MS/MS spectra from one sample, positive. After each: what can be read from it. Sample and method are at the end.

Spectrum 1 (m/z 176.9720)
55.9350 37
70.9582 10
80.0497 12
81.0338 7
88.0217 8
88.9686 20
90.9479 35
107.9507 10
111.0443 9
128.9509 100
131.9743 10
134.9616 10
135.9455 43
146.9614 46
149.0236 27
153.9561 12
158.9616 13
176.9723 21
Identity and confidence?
Reads as inorganic or metal-containing ion. RT = 8.8 min

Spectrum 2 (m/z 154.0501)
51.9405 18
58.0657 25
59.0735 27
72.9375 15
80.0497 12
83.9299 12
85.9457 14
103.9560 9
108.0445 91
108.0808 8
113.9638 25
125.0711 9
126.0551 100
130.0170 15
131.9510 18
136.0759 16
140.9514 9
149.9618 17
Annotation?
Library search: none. Candidate ion formulas, none certain: C7H8NO3+ (32% of fragment height). Top candidate: [M+H]+ of C7H7NO3. Assuming C7H8NO3+: peaks explained: 126.0551 C6H8NO2+, 108.0445 C6H6NO+, 80.0497 C5H6N+. Mass differences fit CO to 126.0551, CH2O2 to 108.0445, C2H2O3 to 80.0497. RT = 8.5 min

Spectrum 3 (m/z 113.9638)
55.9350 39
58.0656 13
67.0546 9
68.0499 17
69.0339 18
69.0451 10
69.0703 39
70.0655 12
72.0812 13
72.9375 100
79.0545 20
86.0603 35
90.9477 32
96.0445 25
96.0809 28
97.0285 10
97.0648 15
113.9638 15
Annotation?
Likely iron adduct ion: FeC2H4NO+. RT = 8.7 min

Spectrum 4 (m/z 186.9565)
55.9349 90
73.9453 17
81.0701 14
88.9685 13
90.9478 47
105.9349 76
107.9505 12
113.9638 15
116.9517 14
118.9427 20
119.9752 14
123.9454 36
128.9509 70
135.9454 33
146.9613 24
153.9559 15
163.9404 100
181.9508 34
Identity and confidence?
Reads as inorganic or metal-containing ion. RT = 8.8 min

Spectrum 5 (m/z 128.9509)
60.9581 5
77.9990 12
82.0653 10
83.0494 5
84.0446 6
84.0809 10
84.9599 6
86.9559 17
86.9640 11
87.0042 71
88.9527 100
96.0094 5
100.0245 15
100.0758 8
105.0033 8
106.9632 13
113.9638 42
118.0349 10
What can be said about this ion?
Best ion formula, uncertain: C2H3Cl2O2+. The call may need more than this one scan. Some main peaks are unassigned, so the spectrum may be mixed. RT = 8.4 min

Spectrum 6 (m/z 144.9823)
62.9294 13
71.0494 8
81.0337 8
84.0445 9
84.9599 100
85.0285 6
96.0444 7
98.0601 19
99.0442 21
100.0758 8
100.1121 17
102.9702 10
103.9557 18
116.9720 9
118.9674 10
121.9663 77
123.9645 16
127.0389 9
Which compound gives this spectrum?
Reads as inorganic or metal-containing ion. A better scan would help confirm this. RT = 8.6 min

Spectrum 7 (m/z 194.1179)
58.0657 20 C3H8N+ (C8H8O2 lost)
83.9300 9
89.0599 37
93.0700 12 C7H9+ (C4H7NO2 lost)
121.0647 9 C8H9O+ (C3H7NO lost)
126.9720 11
128.9509 12
131.9512 10
135.0442 44 C8H7O2+ (C3H9N lost)
138.0664 13
142.9786 11
149.0601 16 C9H9O2+ (C2H7N lost)
149.9617 16
172.9777 18
176.0704 9
177.0915 10 C11H13O2+ (NH3 lost)
177.1027 9
194.1178 100 C11H16NO2+ (precursor)
What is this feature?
Ion C11H16NO2+, likely [M+H]+ of C11H15NO2; structure open. RT = 8.8 min.
Candidates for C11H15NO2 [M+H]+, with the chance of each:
1,3-Benzodioxolylbutanamine, CCC(N)Cc1ccc2c(c1)OCO2 (0.06)
2-ethoxy-3,6-dimethylbenzamide, CCOc1c(C)ccc(C)c1C(N)=O (0.04)
other (0.90)

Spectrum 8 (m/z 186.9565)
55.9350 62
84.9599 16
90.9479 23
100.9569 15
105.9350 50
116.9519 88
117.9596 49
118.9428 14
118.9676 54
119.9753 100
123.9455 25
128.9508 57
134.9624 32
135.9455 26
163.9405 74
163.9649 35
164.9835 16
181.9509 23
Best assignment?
Reads as inorganic or metal-containing ion. RT = 8.5 min

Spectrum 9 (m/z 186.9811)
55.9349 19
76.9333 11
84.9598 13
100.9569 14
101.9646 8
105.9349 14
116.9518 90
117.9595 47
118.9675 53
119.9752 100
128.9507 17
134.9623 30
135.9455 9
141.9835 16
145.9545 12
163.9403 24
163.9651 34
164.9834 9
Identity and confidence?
Reads as inorganic or metal-containing ion. RT = 8.4 min

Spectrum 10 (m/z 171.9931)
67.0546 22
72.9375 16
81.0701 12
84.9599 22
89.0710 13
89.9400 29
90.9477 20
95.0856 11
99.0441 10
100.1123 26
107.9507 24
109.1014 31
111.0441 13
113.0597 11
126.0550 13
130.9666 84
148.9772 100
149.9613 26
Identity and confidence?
Likely iron adduct ion: FeC4H8N2O2+. RT = 8.8 min

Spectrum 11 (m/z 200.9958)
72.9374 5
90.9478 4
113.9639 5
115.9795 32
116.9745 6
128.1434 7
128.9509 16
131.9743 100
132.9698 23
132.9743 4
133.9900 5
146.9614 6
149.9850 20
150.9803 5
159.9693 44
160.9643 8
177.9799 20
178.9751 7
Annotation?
Reads as inorganic or metal-containing ion. RT = 8.3 min

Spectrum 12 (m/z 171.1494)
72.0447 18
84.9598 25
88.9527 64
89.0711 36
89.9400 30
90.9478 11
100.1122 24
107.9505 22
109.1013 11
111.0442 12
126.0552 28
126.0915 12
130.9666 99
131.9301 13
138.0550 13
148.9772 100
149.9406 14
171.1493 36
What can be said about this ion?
Best ion formula, uncertain: C9H19N2O+. Some main peaks are unassigned, so the spectrum may be mixed. RT = 8.5 min

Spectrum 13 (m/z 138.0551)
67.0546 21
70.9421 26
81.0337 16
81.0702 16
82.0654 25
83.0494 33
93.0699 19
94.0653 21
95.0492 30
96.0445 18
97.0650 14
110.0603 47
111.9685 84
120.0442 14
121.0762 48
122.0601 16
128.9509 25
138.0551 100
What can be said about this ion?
Composition C7H8NO2+; not identified further. RT = 8.7 min

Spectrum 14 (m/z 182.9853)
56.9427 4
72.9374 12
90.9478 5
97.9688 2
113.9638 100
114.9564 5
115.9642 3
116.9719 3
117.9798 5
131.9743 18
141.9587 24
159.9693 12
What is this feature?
Reads as inorganic or metal-containing ion. RT = 8.3 min

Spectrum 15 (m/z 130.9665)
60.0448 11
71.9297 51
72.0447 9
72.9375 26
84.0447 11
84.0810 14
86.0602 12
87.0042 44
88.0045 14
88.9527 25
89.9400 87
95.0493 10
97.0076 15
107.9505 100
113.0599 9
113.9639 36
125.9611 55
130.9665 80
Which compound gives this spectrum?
Likely iron adduct ion: FeC2H5NO2+. RT = 8.7 min

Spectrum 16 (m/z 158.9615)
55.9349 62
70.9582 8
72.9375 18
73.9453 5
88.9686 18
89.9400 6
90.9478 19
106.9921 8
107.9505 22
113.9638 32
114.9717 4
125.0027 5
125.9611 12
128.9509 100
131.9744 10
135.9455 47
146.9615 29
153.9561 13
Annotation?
Reads as inorganic or metal-containing ion. RT = 8.8 min

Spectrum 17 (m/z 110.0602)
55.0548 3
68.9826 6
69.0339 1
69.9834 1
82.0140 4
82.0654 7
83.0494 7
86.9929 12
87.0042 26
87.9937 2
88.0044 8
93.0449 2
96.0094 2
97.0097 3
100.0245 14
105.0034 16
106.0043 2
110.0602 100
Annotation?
Composition C6H8NO+; not identified further. May be an in-source fragment. RT = 8.5 min

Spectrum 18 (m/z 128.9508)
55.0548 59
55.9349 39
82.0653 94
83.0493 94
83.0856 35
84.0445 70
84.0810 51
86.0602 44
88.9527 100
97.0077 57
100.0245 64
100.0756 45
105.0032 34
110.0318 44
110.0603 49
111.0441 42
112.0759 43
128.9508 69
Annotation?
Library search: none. No confident formula. RT = 8.8 min

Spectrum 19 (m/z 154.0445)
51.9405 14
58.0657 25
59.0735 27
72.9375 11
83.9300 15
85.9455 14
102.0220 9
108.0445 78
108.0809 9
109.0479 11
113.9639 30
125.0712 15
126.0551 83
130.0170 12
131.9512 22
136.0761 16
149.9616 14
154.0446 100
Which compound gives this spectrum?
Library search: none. No confident formula. RT = 8.5 min

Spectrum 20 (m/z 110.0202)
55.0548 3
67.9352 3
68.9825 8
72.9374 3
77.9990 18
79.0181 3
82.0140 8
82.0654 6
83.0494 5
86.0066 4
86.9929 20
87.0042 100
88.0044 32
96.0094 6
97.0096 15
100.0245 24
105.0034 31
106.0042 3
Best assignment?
Likely magnesium adduct ion: MgC2H4N3O+. RT = 8.4 min

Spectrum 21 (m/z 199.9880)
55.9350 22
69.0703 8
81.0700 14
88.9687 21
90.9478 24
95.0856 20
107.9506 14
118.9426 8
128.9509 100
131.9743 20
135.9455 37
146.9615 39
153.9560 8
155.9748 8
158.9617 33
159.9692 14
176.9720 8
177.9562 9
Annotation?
Reads as inorganic or metal-containing ion. RT = 8.8 min

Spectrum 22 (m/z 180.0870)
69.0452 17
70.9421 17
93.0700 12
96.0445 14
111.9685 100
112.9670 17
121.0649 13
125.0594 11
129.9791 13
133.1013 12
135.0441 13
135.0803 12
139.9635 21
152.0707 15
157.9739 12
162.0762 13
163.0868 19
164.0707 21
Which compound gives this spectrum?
Best ion formula, uncertain: C6H14NO5+. Some main peaks are unassigned, so the spectrum may be mixed. RT = 8.7 min

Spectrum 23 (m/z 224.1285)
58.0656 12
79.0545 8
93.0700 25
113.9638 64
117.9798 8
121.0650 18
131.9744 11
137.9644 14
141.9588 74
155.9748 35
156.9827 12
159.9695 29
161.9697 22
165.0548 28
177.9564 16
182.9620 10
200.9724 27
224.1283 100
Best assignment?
Composition C12H18NO3+; not identified further. A better scan would help confirm this. Some main peaks are unassigned, so the spectrum may be mixed. RT = 8.4 min

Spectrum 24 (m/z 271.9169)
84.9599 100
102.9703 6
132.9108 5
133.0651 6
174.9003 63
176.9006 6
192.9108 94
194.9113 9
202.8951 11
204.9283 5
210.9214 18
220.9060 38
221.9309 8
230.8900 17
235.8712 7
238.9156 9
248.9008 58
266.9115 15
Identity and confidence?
Reads as inorganic or metal-containing ion. RT = 8.3 min

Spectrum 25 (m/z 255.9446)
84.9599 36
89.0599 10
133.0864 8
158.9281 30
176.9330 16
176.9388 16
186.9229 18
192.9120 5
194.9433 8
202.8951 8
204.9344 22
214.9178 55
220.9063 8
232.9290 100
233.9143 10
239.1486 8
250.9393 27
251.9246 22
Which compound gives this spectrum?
Reads as inorganic or metal-containing ion. RT = 8.4 min

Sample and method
Mass spectrometer: Q Exactive
Method: pooled QC mix
Run type: pooled QC
